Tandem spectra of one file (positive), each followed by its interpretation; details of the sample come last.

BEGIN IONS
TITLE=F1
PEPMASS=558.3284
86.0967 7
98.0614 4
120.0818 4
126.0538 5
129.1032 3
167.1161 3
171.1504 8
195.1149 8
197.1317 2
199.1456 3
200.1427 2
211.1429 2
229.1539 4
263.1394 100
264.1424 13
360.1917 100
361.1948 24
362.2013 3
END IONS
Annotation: [M+H]+ of C29H43N5O6; probably CC(C)C(N)C(=O)NC(C(=O)N1CCCC1C(=O)N1CCCC1C(=O)NC(Cc1ccccc1)C(=O)O)C(C)C or a near isomer. Likely class: Polypeptides. RT = 2.7 min.
Chance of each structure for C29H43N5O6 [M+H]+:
  77% CC(C)C(N)C(=O)NC(C(=O)N1CCCC1C(=O)N1CCCC1C(=O)NC(Cc1ccccc1)C(=O)O)C(C)C
  23% something else
Annotated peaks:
  m/z 360.1917 C19H26N3O4+ (C10H18N2O2 lost)
  m/z 263.1394 C14H19N2O3+
  m/z 86.0967 C5H12N+

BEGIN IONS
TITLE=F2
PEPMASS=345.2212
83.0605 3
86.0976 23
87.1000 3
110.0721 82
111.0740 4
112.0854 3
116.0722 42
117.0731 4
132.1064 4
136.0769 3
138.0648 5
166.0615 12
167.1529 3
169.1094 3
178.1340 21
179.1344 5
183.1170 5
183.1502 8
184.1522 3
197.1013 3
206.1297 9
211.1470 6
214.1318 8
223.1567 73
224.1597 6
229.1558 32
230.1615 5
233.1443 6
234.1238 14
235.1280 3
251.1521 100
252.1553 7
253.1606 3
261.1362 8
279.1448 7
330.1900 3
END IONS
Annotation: Likely magnesium adduct ion: MgC13H34N2O5Na+. RT = 2.7 min

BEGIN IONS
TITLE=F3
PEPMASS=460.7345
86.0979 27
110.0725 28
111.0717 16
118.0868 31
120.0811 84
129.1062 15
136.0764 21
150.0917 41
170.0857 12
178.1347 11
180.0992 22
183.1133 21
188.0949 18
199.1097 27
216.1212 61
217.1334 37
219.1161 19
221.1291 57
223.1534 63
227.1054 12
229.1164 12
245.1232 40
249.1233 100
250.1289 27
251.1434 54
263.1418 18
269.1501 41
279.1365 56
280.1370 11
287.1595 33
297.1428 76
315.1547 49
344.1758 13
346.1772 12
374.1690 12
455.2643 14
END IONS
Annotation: Fragments with one fitting formula: 150.0917 C9H12NO+, 136.0764 C8H10NO+, 120.0811 C8H10N+, 118.0868 C5H12NO2+. No confident formula. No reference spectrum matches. RT = 2.7 min

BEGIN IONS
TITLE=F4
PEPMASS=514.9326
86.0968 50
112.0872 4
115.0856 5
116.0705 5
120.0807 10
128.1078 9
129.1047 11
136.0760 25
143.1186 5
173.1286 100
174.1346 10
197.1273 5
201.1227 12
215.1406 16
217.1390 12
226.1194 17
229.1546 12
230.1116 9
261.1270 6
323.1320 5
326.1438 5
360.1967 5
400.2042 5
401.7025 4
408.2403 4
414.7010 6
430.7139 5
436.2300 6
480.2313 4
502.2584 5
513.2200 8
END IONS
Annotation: Fragments with one fitting formula: 143.1186 C7H15N2O+, 136.0760 C8H10NO+, 128.1078 C7H14NO+, 120.0807 C8H10N+, 116.0705 C5H10NO2+, 115.0856 C5H11N2O+, 86.0968 C5H12N+. No confident formula. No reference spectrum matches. RT = 2.8 min

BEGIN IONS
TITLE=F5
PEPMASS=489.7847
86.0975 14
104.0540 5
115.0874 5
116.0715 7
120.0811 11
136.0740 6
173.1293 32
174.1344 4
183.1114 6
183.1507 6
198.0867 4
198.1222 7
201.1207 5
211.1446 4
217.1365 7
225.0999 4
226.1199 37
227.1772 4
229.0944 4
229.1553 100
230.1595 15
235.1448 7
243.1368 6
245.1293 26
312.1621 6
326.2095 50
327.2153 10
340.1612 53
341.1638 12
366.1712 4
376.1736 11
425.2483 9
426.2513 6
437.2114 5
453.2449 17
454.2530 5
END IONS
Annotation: Fragments with one fitting formula: 120.0811 C8H10N+, 116.0715 C5H10NO2+. No confident formula. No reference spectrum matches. RT = 2.8 min

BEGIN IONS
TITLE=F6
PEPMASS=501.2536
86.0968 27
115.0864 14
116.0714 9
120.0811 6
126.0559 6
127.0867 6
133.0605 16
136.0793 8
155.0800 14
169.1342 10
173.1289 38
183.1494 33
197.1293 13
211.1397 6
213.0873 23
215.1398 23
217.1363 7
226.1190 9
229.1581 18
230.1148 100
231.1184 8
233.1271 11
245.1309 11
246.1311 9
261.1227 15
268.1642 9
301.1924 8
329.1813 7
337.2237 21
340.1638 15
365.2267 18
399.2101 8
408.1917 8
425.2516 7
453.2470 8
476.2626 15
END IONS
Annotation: Fragments with one fitting formula: 169.1342 C9H17N2O+, 127.0867 C6H11N2O+, 126.0559 C6H8NO2+, 120.0811 C8H10N+, 116.0714 C5H10NO2+, 115.0864 C5H11N2O+, 86.0968 C5H12N+. No confident formula. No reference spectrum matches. RT = 2.8 min

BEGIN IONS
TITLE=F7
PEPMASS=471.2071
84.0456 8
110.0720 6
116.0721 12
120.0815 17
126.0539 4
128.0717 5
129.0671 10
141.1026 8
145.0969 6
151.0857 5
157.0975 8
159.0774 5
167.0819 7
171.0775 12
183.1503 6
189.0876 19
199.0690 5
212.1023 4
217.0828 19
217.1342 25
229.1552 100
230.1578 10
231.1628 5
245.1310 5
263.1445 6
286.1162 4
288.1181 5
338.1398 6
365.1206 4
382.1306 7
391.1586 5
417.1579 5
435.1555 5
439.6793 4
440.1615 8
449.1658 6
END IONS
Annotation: Fragments with one fitting formula: 145.0969 C6H13N2O2+, 141.1026 C7H13N2O+, 120.0815 C8H10N+. No confident formula. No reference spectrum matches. RT = 2.9 min

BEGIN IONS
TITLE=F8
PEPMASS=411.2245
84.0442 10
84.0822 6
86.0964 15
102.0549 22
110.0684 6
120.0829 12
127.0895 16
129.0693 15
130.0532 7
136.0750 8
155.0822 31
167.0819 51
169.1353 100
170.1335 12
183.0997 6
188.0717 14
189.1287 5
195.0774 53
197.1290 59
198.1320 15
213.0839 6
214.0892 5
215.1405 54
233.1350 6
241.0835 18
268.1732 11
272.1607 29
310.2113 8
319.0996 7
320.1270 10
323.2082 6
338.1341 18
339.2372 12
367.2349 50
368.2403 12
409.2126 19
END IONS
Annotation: Tentative composition C19H31N4O6+. A better scan would help confirm this. RT = 2.9 min.
Annotated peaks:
  m/z 367.2349 C18H31N4O4+ (CO2 lost)
  m/z 339.2372 C17H31N4O3+ (C2O3 lost)
  m/z 338.1341 C15H20N3O6+ (C4H11N lost)
  m/z 323.2082 C16H27N4O3+ (C3H4O3 lost)
  m/z 310.2113 C16H28N3O3+ (C3H3NO3 lost)
  m/z 272.1607 C12H22N3O4+ (C7H9NO2 lost)
  m/z 215.1405 C13H17N3+•
  m/z 213.0839 C4H13N4O6+ (C15H18 lost)
  m/z 197.1290 C10H17N2O2+
  m/z 195.0774 C9H11N2O3+
  m/z 188.0717 C11H10NO2+
  m/z 167.0819 C8H11N2O2+
  m/z 155.0822 C7H11N2O2+
  m/z 136.0750 C8H10NO+
  m/z 129.0693 C10H9+
  m/z 102.0549 C4H8NO2+
  m/z 86.0964 C5H12N+
  m/z 84.0442 C4H6NO+

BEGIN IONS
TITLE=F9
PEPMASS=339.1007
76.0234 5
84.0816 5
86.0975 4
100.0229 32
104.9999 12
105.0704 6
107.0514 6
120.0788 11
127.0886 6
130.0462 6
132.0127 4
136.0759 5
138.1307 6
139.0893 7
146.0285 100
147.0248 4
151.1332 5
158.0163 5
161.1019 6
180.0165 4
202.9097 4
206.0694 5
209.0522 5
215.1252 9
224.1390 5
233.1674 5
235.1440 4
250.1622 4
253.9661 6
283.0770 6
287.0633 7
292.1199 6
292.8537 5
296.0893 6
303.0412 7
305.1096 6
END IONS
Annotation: Tentative composition C15H19N2O5S+. A better scan would help confirm this. Much of the strong signal is not assigned to this ion. RT = 3.0 min

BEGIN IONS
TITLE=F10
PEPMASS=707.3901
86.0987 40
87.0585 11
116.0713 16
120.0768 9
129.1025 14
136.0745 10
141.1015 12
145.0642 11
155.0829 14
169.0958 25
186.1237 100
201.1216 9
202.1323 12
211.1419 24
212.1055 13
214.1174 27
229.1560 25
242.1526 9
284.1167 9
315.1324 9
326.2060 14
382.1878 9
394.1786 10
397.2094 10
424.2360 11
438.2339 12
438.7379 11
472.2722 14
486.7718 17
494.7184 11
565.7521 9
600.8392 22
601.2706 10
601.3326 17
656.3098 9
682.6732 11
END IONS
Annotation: Fragments with one fitting formula: 129.1025 C6H13N2O+, 116.0713 C5H10NO2+. No confident formula. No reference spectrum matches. RT = 3.0 min

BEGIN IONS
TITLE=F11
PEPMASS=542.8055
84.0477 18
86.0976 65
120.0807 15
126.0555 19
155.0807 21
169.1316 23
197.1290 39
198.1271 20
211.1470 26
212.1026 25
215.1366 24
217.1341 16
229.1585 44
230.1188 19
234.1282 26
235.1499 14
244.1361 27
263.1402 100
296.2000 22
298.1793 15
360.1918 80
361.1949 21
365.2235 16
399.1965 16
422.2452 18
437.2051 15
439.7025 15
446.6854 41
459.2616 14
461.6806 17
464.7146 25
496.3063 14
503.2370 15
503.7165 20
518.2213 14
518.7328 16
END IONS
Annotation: Fragments with one fitting formula: 126.0555 C6H8NO2+, 120.0807 C8H10N+. No confident formula. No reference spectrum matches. RT = 3.0 min

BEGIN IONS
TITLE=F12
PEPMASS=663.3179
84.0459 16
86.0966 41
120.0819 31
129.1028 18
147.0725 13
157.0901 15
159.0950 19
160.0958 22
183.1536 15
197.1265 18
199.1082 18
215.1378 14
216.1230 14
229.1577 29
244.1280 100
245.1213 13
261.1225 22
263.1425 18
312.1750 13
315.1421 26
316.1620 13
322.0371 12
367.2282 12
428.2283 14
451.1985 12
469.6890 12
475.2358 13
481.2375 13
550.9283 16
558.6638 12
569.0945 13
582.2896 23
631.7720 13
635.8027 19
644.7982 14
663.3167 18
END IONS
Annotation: Fragments with one fitting formula: 129.1028 C6H13N2O+, 86.0966 C5H12N+. No confident formula. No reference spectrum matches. RT = 3.1 min

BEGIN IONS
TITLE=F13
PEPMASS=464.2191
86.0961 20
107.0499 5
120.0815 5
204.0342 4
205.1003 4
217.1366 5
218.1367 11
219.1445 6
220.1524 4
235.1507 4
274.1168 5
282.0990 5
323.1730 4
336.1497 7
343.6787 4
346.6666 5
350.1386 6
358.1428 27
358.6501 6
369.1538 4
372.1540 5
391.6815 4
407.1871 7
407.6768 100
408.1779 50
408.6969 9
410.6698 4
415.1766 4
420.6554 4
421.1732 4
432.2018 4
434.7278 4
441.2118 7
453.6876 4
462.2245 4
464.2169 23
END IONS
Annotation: Fragments with one fitting formula: 120.0815 C8H10N+, 86.0961 C5H12N+. No confident formula. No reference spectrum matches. RT = 3.1 min

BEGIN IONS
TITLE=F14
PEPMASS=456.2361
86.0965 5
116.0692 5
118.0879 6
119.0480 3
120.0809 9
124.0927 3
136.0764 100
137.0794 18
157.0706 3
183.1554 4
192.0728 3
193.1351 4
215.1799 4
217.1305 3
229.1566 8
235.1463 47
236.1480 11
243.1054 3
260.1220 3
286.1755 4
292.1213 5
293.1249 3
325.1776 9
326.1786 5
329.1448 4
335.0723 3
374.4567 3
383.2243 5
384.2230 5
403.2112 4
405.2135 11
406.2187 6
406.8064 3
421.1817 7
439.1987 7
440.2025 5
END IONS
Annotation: Fragments with one fitting formula: 136.0764 C8H10NO+, 120.0809 C8H10N+. No confident formula. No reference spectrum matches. RT = 3.1 min

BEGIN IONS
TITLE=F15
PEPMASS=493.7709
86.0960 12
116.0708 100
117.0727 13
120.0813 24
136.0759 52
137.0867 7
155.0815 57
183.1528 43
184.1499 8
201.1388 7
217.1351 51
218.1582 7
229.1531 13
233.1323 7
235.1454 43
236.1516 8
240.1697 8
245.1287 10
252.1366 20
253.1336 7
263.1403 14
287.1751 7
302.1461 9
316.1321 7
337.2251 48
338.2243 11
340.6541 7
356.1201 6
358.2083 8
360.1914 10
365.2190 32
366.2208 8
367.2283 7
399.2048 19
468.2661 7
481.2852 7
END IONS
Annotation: Fragments with one fitting formula: 136.0759 C8H10NO+, 120.0813 C8H10N+, 116.0708 C5H10NO2+, 86.0960 C5H12N+. No confident formula. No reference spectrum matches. RT = 3.2 min

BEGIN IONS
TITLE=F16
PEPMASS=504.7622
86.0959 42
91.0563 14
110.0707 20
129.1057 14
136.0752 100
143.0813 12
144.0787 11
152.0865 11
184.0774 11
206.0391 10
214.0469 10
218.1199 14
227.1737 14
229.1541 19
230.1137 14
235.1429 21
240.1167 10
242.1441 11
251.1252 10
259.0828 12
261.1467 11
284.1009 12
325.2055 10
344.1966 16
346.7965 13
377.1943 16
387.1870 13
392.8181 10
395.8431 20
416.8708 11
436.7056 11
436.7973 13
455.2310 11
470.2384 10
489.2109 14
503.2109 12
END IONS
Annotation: Fragments with one fitting formula: 143.0813 C6H11N2O2+, 110.0707 C5H8N3+, 86.0959 C5H12N+. No confident formula. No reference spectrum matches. RT = 3.2 min

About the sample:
Sample origin: Cutibacterium acnes
Acquired on: maXis
Preparation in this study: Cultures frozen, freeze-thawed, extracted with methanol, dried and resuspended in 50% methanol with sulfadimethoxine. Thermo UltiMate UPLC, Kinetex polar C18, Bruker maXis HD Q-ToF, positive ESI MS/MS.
This injection: time: 72 h anaerobic incubation; extract: methanol; material: bacterial culture; method: polar C18 reverse phase, positive ESI, maXis Q-ToF; strain: Propionibacterium acnes HL013PA1; medium: reinforced clostridial medium with bile salts
Data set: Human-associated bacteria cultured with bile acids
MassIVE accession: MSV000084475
